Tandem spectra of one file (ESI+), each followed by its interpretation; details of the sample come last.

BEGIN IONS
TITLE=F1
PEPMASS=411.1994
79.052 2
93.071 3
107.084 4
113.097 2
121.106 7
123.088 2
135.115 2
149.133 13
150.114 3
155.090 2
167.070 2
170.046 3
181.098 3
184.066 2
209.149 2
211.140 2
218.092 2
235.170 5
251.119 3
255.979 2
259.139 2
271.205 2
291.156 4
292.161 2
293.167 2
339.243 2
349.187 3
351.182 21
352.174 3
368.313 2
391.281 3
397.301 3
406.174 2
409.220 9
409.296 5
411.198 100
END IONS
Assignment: The ion is C19H32NaO8+. Observed at 5.4 min.

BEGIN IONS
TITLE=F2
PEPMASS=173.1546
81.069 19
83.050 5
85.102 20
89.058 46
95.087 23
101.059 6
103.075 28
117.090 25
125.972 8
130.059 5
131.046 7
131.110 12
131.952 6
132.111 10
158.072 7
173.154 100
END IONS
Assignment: The ion is C10H21O2+. This scan alone may not settle the call. Observed at 5.6 min.

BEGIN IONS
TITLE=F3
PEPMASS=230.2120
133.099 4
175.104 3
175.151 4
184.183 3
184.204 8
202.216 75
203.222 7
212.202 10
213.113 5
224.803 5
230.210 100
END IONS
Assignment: Likely formula C13H27NO2 ([M+H]+, ion C13H28NO2+). This scan alone may not settle the call. (p = 0.78). Observed at 5.3 min.
Assigned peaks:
- 202.216: C12H28NO+
- 230.210: C13H28NO2+ precursor
Candidates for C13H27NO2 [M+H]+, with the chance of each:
- CCCCCCCNCCCCCC(=O)O, p=0.13
- not listed, p=0.87

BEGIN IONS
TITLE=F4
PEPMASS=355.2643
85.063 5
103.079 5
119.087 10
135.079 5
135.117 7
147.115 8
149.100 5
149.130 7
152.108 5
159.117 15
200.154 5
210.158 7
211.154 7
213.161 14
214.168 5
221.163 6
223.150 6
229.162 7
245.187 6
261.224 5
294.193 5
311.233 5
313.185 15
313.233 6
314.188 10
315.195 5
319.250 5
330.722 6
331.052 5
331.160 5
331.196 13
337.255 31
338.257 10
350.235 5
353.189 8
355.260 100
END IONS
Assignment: Fragments with one fitting formula: 159.117 C12H15+, 135.117 C10H15+. No confident formula. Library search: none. Observed at 5.5 min.

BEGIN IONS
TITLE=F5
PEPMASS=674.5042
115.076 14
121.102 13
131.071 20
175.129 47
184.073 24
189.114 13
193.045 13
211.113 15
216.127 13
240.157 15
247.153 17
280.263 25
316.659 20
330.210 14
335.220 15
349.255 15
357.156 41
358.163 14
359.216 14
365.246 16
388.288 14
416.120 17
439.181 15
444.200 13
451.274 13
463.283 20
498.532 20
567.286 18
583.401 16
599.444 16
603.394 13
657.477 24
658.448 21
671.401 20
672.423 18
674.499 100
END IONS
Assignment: Mass differences fit NH3 to 657.477. Fragments with one fitting formula: 121.102 C9H13+, 115.076 C6H11O2+. No confident formula. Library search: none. Observed at 5.4 min.

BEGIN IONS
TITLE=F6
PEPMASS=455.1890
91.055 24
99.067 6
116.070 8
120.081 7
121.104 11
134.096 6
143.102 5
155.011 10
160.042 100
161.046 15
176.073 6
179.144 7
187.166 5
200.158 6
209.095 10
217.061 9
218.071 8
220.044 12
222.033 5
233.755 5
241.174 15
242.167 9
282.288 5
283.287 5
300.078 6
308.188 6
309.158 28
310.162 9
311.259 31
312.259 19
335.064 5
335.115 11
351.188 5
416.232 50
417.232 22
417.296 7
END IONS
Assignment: Fragments with one fitting formula: 120.081 C8H10N+, 116.070 C5H10NO2+. No confident formula. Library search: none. Observed at 5.5 min.

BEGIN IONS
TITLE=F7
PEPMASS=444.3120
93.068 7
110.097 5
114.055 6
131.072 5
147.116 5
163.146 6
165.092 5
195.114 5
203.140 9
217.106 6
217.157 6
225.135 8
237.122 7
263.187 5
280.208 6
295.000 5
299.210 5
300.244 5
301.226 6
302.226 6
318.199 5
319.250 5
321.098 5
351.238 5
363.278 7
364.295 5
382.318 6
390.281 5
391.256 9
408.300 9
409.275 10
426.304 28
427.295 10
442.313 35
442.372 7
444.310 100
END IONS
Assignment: Tentative composition C27H42NO4+. This scan alone may not settle the call. Observed at 5.5 min.

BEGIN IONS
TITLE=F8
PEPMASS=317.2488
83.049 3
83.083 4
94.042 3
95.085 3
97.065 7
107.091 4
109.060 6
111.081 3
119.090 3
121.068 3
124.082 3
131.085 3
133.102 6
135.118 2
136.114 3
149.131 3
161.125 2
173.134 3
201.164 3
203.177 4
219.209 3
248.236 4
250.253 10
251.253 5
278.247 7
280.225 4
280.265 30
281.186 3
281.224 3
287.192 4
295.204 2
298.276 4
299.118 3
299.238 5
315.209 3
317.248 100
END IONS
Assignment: The ion is C21H33O2+. This scan alone may not settle the call. Observed at 5.4 min.

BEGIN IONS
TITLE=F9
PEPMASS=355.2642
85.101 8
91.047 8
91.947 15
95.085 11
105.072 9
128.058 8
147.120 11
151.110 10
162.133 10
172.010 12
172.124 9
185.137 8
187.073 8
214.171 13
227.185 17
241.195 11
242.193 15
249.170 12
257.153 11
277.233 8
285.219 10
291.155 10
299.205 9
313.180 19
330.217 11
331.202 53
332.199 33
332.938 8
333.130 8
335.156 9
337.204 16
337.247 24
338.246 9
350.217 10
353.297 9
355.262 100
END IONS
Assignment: Tentative composition C24H35O2+. This scan alone may not settle the call. Some main peaks are unassigned, so the spectrum may be mixed. Observed at 5.3 min.

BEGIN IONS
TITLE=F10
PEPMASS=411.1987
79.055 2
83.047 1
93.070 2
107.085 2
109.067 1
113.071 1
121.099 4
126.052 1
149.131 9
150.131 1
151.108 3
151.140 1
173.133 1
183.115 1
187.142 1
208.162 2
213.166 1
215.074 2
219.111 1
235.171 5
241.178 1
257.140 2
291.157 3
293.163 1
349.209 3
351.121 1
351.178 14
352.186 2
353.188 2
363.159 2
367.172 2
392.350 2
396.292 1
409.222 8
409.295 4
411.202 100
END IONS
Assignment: Fragments with one fitting formula: 113.071 C5H9N2O+, 107.085 C8H11+, 93.070 C7H9+, 79.055 C6H7+. No confident formula. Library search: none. Observed at 5.4 min.

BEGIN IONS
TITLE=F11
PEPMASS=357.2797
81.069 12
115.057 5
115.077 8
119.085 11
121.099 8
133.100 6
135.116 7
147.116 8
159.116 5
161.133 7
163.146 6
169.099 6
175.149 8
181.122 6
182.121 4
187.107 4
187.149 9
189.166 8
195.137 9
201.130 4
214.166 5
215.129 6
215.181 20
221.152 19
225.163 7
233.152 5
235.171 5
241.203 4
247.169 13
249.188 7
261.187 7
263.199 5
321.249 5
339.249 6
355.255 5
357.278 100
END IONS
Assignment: The ion is C24H37O2+. Observed at 5.5 min.

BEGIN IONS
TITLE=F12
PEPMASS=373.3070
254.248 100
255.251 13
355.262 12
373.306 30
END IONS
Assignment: Likely formula C20H40N2O4 ([M+H]+, ion C20H41N2O4+). This scan alone may not settle the call. (p = 0.86). Observed at 5.3 min.
Assigned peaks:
- 254.248: C16H32NO+
- 373.306: C20H41N2O4+ precursor

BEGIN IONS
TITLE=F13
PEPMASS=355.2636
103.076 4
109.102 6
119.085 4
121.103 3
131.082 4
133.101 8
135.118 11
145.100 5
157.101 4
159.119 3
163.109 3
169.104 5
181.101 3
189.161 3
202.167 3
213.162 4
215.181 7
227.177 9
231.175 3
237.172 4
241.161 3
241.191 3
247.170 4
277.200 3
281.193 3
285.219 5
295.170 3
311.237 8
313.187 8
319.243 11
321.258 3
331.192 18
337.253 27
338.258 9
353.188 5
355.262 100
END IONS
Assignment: The ion is C24H35O2+. Observed at 5.5 min.

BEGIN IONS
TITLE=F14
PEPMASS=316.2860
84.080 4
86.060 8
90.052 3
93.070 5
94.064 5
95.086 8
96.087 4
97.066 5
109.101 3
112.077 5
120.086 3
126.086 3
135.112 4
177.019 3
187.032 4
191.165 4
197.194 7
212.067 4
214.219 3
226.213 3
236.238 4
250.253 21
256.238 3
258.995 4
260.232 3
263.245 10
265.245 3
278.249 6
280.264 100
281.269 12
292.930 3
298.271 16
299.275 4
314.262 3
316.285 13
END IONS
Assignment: Likely formula C18H37NO3 ([M+H]+, ion C18H38NO3+). This scan alone may not settle the call. (p = 0.75). Observed at 5.4 min.
Assigned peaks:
- 84.080: C5H10N+
- 86.060: C4H8NO+
- 93.070: C7H9+
- 95.086: C7H11+
- 97.066: C6H9O+
- 250.253: C17H32N+
- 280.264: C18H34NO+
- 316.285: C18H38NO3+ precursor

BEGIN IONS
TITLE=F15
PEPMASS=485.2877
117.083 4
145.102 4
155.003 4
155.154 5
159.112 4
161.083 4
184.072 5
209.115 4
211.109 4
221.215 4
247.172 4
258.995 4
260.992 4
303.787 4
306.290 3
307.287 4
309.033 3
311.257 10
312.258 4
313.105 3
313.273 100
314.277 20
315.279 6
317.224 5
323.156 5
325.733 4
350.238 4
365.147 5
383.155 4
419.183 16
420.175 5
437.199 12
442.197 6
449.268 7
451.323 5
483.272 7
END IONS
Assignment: Likely the lipid LPG 16:0 (C22H45O9P, [M+H]+). (p = 0.75). Observed at 5.6 min.
Assigned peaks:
- 311.257: C19H35O3+
- 313.273: C19H37O3+
- 317.224: C17H34O3P+
- 449.268: C22H42O7P+

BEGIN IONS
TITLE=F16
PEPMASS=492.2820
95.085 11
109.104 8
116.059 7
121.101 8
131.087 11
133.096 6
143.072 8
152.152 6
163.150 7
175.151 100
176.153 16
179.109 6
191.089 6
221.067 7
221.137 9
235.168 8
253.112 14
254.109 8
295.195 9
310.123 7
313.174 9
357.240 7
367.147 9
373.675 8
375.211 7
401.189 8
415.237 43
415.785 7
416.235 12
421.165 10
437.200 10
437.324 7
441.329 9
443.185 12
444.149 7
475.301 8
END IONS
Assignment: Tentative composition C23H42NO10+. This scan alone may not settle the call. Some main peaks are unassigned, so the spectrum may be mixed. Observed at 5.6 min.

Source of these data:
Sample origin: Homo sapiens
Mass spectrometer: maXis
Study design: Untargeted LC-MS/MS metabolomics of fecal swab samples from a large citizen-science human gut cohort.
Clinical group: unhealthy (not otherwise specified)
Extract: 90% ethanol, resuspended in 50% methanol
Material: feces
Data set: AmericanGut3K dataset
